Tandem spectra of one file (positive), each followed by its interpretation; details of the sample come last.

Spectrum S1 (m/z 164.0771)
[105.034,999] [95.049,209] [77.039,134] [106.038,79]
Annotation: Ion formula C10H11O2+; adduct and structure open. What was isolated is the M+1 isotope of that ion. Observed at 270 s.

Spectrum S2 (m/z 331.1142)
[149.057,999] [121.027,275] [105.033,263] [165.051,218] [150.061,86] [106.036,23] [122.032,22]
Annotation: C18H19O6+; most likely C18H18O6 as [M+H]+. No structure assigned. Some main peaks are unassigned, so the spectrum may be mixed. Observed at 310 s.

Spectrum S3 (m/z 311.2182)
[149.058,999] [C9H9O2+] [105.030,366] [131.086,141] [C10H11+] [93.069,78] [C7H9+] [197.010,73] [275.198,69] [C18H27O2+] [147.041,62] [109.102,58] [C8H13+]
[119.085,58] [C9H11+] [165.091,58] [C10H13O2+]
Annotation: Tentative composition C18H31O4+. This scan alone may not settle the call. Observed at 329 s.

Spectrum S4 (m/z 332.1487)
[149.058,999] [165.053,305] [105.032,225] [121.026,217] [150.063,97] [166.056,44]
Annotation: Ion formula C18H22NO5+; adduct and structure open. This scan alone may not settle the call. Some main peaks are unassigned, so the spectrum may be mixed. Observed at 306 s.

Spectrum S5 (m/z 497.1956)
[261.107,999] [C13H18NaO4+] [259.093,905] [C13H16NaO4+] [497.196,413] [precursor] [437.174,274] [C20H30NaO9+] [377.151,191] [317.133,158] [C16H22NaO5+] [260.096,145] [175.107,145]
[262.110,106] [438.176,82]
Annotation: C22H34NaO11+; most likely C22H34O11 as [M+Na]+. No structure assigned. This scan alone may not settle the call. Observed at 287 s.

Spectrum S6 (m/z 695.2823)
[695.282,999] [precursor] [635.262,592] [C30H44NaO13+] [575.235,162] [253.155,153] [C16H22NaO+] [636.264,122] [409.152,102] [515.223,85] [C26H36NaO9+] [371.208,82]
[576.238,71] [351.211,61]
Annotation: Tentative composition C32H48NaO15+. This scan alone may not settle the call. Observed at 331 s.

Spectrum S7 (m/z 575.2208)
[337.102,999] [C18H18NaO5+] [261.108,340] [C13H18NaO4+] [338.104,198] [365.132,105] [C20H22NaO5+] [262.110,45] [335.182,39] [366.139,32] [339.107,32]
Annotation: Tentative composition C31H36NaO9+. Observed at 267 s.

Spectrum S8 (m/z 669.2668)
[669.266,999] [precursor] [609.245,516] [549.223,265] [227.141,155] [C14H20NaO+] [610.248,137] [337.101,135] [489.204,132] [353.097,118]
[409.159,95] [C13H29O14+] [550.231,86]
Annotation: Tentative composition C30H46NaO15+. This scan alone may not settle the call. Observed at 321 s.

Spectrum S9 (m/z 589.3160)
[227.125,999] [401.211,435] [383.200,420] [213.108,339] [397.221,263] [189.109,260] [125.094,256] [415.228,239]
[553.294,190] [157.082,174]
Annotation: Precursor loses 2 H2O to 553.294. Observed at 339 s.

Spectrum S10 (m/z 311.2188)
[149.058,999] [C9H9O2+] [105.032,391] [C7H5O+] [293.204,117] [235.086,85] [95.050,73] [C6H7O+] [165.088,65] [135.078,63] [93.070,62] [C7H9+]
[109.100,55] [C8H13+] [253.084,55]
Annotation: C18H31O4+; most likely C18H30O4 as [M+H]+. No structure assigned. Observed at 297 s.

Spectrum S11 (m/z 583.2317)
[583.230,999] [523.210,861] [C24H36NaO11+] [463.191,400] [C22H32NaO9+] [201.126,315] [403.169,277] [C20H28NaO7+] [143.084,220] [524.217,214] [581.359,189]
[343.151,168] [C18H24NaO5+] [464.196,143]
Annotation: C26H40NaO13+; most likely C26H40O13 as [M+Na]+. No structure assigned. Observed at 302 s.

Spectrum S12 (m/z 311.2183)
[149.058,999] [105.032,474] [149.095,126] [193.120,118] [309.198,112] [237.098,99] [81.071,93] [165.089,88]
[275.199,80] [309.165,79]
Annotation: Ion formula C18H31O4+; adduct and structure open. This scan alone may not settle the call. Some main peaks are unassigned, so the spectrum may be mixed. Observed at 311 s.

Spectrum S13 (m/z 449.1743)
[449.176,999] [precursor] [333.093,194] [C15H18NaO7+] [447.271,104] [447.227,86] [229.069,81] [259.150,74] [215.021,67] [C8H7O7+] [334.092,61]
[245.133,52] [203.124,52]
Annotation: Tentative composition C21H30NaO9+. This scan alone may not settle the call. Observed at 304 s.

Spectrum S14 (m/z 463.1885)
[463.189,999] [precursor] [347.108,171] [C16H20NaO7+] [348.110,40] [461.267,38] [233.074,33] [234.078,22] [461.213,15]
Annotation: Tentative composition C22H32NaO9+. This scan alone may not settle the call. Observed at 321 s.

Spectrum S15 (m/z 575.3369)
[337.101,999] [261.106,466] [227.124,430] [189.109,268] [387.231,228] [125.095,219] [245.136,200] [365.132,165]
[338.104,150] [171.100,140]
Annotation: Unknown. Observed at 345 s.

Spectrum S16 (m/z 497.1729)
[497.173,999] [233.077,125] [C11H14NaO4+] [381.088,110] [261.107,61] [95.049,33] [C6H7O+] [305.095,25] [267.053,22] [C12H11O7+] [285.060,21]
[277.064,21] [215.021,20] [C8H7O7+]
Annotation: C25H30NaO9+; most likely C25H30O9 as [M+Na]+. No structure assigned. Likely class: Benzene and substituted derivatives. Observed at 337 s.

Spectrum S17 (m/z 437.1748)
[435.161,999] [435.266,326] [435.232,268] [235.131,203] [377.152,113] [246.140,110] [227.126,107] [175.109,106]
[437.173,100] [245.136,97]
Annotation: C20H30NaO9+; most likely C20H30O9 as [M+Na]+. No structure assigned. Observed at 289 s.

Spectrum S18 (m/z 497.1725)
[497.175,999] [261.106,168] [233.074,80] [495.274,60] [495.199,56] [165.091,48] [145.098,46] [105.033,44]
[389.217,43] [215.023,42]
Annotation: Ion formula C25H30NaO9+; adduct and structure open. This scan alone may not settle the call. Observed at 335 s.

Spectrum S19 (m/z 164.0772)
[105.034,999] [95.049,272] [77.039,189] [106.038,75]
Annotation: Ion formula C10H11O2+; adduct and structure open. What was isolated is the M+1 isotope of that ion. Observed at 271 s.

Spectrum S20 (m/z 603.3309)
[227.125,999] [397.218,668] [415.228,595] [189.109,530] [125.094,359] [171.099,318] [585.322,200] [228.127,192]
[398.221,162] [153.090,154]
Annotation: Tentative composition C30H51O12+. This ion alone may not settle the call. Some main peaks are unassigned, so the spectrum may be mixed. Observed at 348 s.

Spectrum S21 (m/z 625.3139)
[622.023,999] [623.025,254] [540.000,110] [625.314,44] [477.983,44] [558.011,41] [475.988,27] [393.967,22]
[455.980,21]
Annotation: Tentative composition C30H50NaO12+. This scan alone may not settle the call. Some main peaks are unassigned, so the spectrum may be mixed. Observed at 350 s.

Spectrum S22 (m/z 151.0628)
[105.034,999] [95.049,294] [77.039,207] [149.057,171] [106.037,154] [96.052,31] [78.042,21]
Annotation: C6H7N4O+; most likely C6H6N4O as [M+H]+. No structure assigned. This scan alone may not settle the call. Observed at 360 s.

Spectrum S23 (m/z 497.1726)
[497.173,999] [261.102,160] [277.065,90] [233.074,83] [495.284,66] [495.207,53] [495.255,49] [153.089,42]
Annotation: Tentative composition C25H30NaO9+. This scan alone may not settle the call. Observed at 334 s.

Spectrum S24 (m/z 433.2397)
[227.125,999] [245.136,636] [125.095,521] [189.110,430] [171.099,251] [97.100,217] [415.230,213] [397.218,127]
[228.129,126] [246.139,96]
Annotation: Tentative composition C21H37O9+. This scan alone may not settle the call. Some main peaks are unassigned, so the spectrum may be mixed. Observed at 293 s.

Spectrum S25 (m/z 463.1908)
[463.190,999] [precursor] [347.108,139] [C16H20NaO7+] [461.238,45] [348.115,30]
Annotation: C22H32NaO9+; most likely C22H32O9 as [M+Na]+. No structure assigned. Observed at 318 s.

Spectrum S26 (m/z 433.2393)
[245.136,999] [C12H21O5+] [227.125,867] [C12H19O4+] [125.095,701] [C8H13O+] [189.111,500] [C9H17O4+] [171.100,362] [C9H15O3+] [97.101,286] [C7H13+] [235.130,272] [149.058,222] [C9H9O2+]
[153.090,169] [C9H13O2+] [246.140,156]
Annotation: Tentative composition C21H37O9+. Observed at 290 s.

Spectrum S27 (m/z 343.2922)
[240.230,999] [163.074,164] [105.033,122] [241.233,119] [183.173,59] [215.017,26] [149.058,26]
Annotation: Ion formula C19H39N2O3+; adduct and structure open. This scan alone may not settle the call. Some main peaks are unassigned, so the spectrum may be mixed. Observed at 312 s.

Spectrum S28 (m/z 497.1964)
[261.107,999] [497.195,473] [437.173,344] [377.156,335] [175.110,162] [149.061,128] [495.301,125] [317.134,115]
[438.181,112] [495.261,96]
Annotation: Likely metal adduct ion. Observed at 297 s.

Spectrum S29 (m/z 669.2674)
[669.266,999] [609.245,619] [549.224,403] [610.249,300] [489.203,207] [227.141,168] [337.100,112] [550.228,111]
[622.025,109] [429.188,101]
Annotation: Tentative composition C30H46NaO15+. This scan alone may not settle the call. Observed at 322 s.

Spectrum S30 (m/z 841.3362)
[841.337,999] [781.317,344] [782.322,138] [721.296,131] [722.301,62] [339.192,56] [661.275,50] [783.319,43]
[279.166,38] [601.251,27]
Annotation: Precursor loses C2H4O2 to 781.317, C6H12O6 to 661.275. Observed at 341 s.

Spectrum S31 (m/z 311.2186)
[149.058,999] [C9H9O2+] [105.033,383] [C7H5O+] [309.203,138] [95.087,96] [C7H11+] [165.090,81] [C10H13O2+] [237.101,80] [215.022,76] [95.048,60] [C6H7O+]
[131.085,59] [C10H11+] [159.118,56] [C12H15+]
Annotation: Tentative composition C18H31O4+. This scan alone may not settle the call. Observed at 312 s.

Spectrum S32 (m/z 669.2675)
[669.266,999] [precursor] [353.096,876] [337.100,815] [609.244,796] [549.226,338] [C26H38NaO11+] [338.104,194] [227.142,180] [610.250,173]
[354.098,157] [622.019,146]
Annotation: Tentative composition C30H46NaO15+. Observed at 316 s.

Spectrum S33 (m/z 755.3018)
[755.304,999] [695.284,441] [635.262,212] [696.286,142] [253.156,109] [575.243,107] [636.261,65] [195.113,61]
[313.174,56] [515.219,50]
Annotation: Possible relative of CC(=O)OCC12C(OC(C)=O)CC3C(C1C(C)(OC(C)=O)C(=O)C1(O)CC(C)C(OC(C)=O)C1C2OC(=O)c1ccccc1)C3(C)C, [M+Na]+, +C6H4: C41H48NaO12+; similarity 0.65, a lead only. Precursor loses C2H4O2 to 695.284, C6H12O6 to 575.243. Observed at 332 s.

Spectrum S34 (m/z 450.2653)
[227.126,999] [C12H19O4+] [245.137,698] [C12H21O5+] [125.093,445] [415.231,389] [C21H35O8+] [189.112,359] [C9H17O4+] [97.100,200] [C7H13+] [171.099,197] [228.130,144]
[397.219,144] [C21H33O7+] [447.233,144]
Annotation: Tentative composition C21H40NO9+. Observed at 293 s.

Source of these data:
Organism or sample type: Homo sapiens
MS platform: maXis
Preparation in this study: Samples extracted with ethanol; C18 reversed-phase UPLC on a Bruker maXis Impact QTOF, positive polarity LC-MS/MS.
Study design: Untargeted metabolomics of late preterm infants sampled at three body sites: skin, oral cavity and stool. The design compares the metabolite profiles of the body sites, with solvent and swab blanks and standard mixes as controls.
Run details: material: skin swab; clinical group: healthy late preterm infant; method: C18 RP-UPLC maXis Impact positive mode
